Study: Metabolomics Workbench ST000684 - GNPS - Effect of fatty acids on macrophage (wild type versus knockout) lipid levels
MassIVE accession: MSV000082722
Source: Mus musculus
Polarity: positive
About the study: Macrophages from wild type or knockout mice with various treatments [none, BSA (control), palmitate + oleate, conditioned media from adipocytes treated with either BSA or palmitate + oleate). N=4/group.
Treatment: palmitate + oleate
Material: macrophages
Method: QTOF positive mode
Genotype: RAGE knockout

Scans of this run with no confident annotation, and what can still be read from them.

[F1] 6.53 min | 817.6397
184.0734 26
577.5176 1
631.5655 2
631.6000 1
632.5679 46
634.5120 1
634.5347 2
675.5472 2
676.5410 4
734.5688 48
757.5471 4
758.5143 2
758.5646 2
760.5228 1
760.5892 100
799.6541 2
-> Best ion formula, uncertain: C45H90N2O8P+. This scan alone may not settle the call.

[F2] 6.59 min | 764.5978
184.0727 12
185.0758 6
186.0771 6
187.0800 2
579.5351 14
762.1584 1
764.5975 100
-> Best ion formula, uncertain: C43H84NNaO6P+. Another ion of the same compound would help confirm this.

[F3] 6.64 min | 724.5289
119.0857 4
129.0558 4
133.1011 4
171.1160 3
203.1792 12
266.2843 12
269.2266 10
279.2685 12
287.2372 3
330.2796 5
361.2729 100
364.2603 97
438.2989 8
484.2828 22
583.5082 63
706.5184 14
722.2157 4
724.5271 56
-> A weak lead: PE O-36:5, C41H74NO7P, [M+H]+. Confidence 0.59.
Peaks:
  m/z 203.1792 C15H23+
  m/z 266.2843 C18H36N+
  m/z 269.2266 C20H29+
  m/z 279.2685 C19H35O+
  m/z 330.2796 C22H36NO+
  m/z 361.2729 C23H37O3+
  m/z 364.2603 C18H39NO4P+
  m/z 438.2989 C21H45NO6P+
  m/z 484.2828 C25H43NO6P+
  m/z 583.5082 C39H67O3+
  m/z 706.5184 C41H73NO6P+ loss of H2O
  m/z 724.5271 C41H75NO7P+ (precursor)
